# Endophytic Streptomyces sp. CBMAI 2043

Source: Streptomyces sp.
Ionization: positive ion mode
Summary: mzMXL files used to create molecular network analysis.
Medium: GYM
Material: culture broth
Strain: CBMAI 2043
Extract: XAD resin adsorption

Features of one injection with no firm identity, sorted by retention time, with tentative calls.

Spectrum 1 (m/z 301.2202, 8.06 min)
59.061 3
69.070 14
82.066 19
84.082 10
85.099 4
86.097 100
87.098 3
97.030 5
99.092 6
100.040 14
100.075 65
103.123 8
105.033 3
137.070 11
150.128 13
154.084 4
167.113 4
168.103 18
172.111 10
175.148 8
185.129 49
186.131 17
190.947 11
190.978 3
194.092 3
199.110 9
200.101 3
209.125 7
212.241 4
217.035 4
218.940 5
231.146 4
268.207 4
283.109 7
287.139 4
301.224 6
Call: Small ions: 103.123 C5H15N2+, 100.040 C4H6NO2+, 99.092 C5H11N2+, 86.097 C5H12N+, 82.066 C5H8N+, 69.070 C5H9+. Commonly read as 86.097 (leucine or isoleucine immonium), though other structures fit. Tentative formulas, best first: C14H29N4O3+, score 0.31.

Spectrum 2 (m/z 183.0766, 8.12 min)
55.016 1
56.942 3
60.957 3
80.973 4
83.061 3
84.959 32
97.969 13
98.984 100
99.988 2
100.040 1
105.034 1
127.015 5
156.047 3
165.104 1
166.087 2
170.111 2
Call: [M+H]+ of C6H15O4P; a weak lead is Triethyl phosphate, CCOP(=O)(OCC)OCC or something close to it. Likely class: Organic phosphoric acids and derivatives.
Candidates for C6H15O4P [M+H]+, with the chance of each: Triethyl phosphate, CCOP(=O)(OCC)OCC: 40% | not listed: 60%
Peak assignments: 98.984 H4O4P+ loss of C6H12 | 127.015 C2H8O4P+ loss of C4H8

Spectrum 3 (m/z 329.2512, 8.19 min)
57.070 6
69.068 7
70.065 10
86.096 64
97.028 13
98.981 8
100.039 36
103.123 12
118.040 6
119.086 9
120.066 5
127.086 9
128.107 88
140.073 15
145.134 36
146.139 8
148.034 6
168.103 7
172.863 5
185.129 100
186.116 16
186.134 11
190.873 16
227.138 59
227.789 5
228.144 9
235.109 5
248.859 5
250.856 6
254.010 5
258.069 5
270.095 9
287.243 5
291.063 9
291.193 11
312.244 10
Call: Tentative formulas, best first: C16H33N4O3+, score 0.70. Top candidate: [M+H]+ of C16H32N4O3. If C16H33N4O3+: assigned ions: 227.138 C11H19N2O3+, 185.129 C9H17N2O2+, 145.134 C7H17N2O+, 128.107 C7H14NO+, 127.086 C6H11N2O+, 120.066 C4H10NO3+, 119.086 C9H11+, 118.040 C6H4N3+, 103.123 C5H15N2+, 100.039 C4H6NO2+, 97.028 C5H5O2+, 86.096 C5H12N+, 70.065 C4H8N+, 57.070 C4H9+.

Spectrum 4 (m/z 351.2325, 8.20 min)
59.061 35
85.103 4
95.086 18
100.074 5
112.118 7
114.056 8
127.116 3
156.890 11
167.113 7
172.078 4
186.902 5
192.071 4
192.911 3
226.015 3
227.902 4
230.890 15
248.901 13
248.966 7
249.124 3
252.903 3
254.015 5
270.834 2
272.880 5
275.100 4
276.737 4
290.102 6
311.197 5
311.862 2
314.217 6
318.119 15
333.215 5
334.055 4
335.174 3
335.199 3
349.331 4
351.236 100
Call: Small ions: 114.056 C5H8NO2+, 95.086 C7H11+, 59.061 C2H7N2+.

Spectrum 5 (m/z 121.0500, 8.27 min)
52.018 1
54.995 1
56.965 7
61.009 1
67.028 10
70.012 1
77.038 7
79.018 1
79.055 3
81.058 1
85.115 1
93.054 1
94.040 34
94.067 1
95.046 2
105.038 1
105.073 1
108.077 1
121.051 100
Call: [M+H]+ of C5H4N4, probably Purine, c1ncc2nc[nH]c2n1. A better scan would help confirm this.
Candidates for C5H4N4 [M+H]+, with the chance of each: Purine, c1ncc2nc[nH]c2n1: 78% | not listed: 22%
Peak assignments: 67.028 C3H3N2+ loss of C2H2N2 | 94.040 C4H4N3+ loss of HCN | 121.051 C5H5N4+ precursor

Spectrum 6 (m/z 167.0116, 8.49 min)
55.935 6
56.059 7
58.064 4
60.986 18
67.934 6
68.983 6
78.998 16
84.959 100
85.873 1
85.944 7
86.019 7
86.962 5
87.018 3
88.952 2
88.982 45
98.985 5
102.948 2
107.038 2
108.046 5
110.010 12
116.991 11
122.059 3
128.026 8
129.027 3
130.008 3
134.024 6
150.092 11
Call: Likely inorganic or metal-containing ion.

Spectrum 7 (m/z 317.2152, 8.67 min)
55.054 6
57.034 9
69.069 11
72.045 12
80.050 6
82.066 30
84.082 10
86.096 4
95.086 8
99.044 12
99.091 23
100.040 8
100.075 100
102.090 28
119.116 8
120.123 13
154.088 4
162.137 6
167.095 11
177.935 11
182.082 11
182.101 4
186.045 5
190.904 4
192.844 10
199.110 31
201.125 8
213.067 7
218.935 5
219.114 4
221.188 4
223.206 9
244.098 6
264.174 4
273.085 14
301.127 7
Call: Likely formula C14H28N4O4 ([M+H]+, ion C14H29N4O4+). A better scan would help confirm this.
Candidates for C14H28N4O4 [M+H]+, with the chance of each: NCCCCCN(O)C(=O)CCC(=O)NCCCCC=NO (in silico): 18% | not listed: 82%
Peak assignments: 55.054 C4H7+ | 57.034 C3H5O+ | 69.069 C5H9+ | 72.045 C3H6NO+ | 80.050 C5H6N+ | 82.066 C5H8N+ | 84.082 C5H10N+ | 86.096 C5H12N+ | 95.086 C7H11+ | 99.044 C5H7O2+ | 99.091 C5H11N2+ | 100.040 C4H6NO2+ | 100.075 C5H10NO+ | 102.090 C5H12NO+ | 167.095 C9H13NO2+• | 199.110 C12H13N3+• | 201.125 C9H17N2O3+

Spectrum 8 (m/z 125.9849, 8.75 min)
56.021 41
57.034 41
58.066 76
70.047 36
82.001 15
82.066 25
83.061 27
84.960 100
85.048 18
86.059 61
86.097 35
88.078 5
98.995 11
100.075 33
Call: Unassigned.

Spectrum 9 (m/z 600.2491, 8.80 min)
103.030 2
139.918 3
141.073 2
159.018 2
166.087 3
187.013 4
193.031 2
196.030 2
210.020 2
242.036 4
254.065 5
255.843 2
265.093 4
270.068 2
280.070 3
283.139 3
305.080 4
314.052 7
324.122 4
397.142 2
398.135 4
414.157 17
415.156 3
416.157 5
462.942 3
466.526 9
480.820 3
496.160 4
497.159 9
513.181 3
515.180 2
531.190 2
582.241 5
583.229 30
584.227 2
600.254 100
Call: Precursor loses NH3 to 583.229. Small ions: 166.087 C9H12NO2+.

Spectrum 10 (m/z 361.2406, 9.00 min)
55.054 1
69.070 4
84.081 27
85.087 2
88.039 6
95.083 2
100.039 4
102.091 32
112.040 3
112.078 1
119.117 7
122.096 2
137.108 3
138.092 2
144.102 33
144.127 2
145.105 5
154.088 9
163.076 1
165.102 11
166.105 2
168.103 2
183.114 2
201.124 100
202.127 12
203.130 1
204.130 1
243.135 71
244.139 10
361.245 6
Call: [M+H]+ of C16H32N4O5, probably CC(=O)N(O)CCCCCNC(=O)CCC(=O)N(O)CCCCCN. Likely class: Fatty Acyls.
Candidates for C16H32N4O5 [M+H]+, with the chance of each: CC(=O)N(O)CCCCCNC(=O)CCC(=O)N(O)CCCCCN: 74% | not listed: 26%
Peak assignments: 69.070 C5H9+ | 84.081 C5H10N+ | 88.039 C3H6NO2+ | 100.039 C4H6NO2+ | 102.091 C5H12NO+ | 119.117 C5H15N2O+ (*N(O)CCCCCN) | 144.102 C7H14NO2+ (*CCCCCN(O)C(C)=O) | 165.102 C9H13N2O+ | 201.124 C9H17N2O3+ | 243.135 C11H19N2O4+ (*C(=O)CCC(=O)NCCCCCN(O)C(C)=O) | 361.245 C16H33N4O5+ precursor

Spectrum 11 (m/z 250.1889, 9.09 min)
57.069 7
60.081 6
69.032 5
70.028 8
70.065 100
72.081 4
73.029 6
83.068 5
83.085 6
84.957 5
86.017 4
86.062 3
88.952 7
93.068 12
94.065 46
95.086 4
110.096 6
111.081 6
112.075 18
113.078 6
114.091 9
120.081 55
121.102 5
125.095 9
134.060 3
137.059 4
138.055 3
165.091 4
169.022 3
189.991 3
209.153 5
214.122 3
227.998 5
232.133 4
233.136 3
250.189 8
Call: Tentative formulas, best first: C14H24N3O+, score 0.59. Top candidate: [M+H]+ of C14H23N3O. If C14H24N3O+: peaks explained: 121.102 C9H13+, 120.081 C8H10N+, 114.091 C6H12NO+, 112.075 C6H10NO+, 111.081 C7H11O+, 110.096 C7H12N+, 94.065 C6H8N+, 83.085 C6H11+, 72.081 C4H10N+, 70.065 C4H8N+, 70.028 C3H4NO+, 60.081 C3H10N+, 57.069 C4H9+.

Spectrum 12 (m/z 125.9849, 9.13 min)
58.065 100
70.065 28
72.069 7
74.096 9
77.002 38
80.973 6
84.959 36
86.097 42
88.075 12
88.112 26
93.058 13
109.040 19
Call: Not annotated.

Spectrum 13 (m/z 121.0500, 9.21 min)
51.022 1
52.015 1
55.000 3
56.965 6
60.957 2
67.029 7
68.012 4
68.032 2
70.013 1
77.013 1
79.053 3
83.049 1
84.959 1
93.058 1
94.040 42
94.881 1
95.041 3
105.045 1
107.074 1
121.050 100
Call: [M+H]+ of C5H4N4; best candidate, uncertain: Purine, c1ncc2nc[nH]c2n1.
Candidates for C5H4N4 [M+H]+, with the chance of each: Purine, c1ncc2nc[nH]c2n1: 69% | 2,4,7,8-tetrazabicyclo[4.2.1]nona-1(8),2,4,6(9)-tetraene, C1=NC=Nc2cc1[nH]n2: 3% | not listed: 28%
Peak assignments: 67.029 C3H3N2+ loss of C2H2N2 | 94.040 C4H4N3+ loss of HCN | 121.050 C5H5N4+ precursor

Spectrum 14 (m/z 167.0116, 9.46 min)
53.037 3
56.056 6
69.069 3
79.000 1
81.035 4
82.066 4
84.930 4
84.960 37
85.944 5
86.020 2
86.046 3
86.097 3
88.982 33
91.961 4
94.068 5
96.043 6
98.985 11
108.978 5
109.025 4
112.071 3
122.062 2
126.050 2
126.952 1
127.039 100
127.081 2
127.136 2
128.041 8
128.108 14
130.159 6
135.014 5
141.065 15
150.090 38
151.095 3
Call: Likely inorganic or metal-containing ion. A better scan would help confirm this.

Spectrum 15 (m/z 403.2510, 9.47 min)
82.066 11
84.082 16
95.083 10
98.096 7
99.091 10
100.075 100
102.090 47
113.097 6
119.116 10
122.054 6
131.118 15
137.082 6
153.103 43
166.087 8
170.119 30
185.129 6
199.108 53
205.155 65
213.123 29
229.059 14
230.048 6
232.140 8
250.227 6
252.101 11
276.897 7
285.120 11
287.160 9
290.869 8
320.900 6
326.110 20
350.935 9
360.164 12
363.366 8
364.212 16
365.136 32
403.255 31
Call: Small ions: 166.087 C9H12NO2+, 153.103 C8H13N2O+, 137.082 C6H9N4+, 131.118 C6H15N2O+, 113.097 C7H13O+, 99.091 C5H11N2+, 98.096 C6H12N+, 84.082 C5H10N+, 82.066 C5H8N+. Commonly read as 84.082 (lysine or pipecolate immonium), though other structures fit.

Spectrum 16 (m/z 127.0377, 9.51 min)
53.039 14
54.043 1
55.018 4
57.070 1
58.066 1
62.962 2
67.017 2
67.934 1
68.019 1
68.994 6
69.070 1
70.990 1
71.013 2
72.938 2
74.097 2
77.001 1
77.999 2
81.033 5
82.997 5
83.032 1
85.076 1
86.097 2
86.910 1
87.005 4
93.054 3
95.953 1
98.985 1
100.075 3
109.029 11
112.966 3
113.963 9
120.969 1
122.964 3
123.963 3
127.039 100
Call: Precursor loses H2O to 109.029, CH2O2 to 81.033, C2H4O2 to 67.017, C2H2O3 to 53.039. Small ions: 109.029 C6H5O2+, 71.013 C3H3O2+, 55.018 C3H3O+, 53.039 C4H5+.
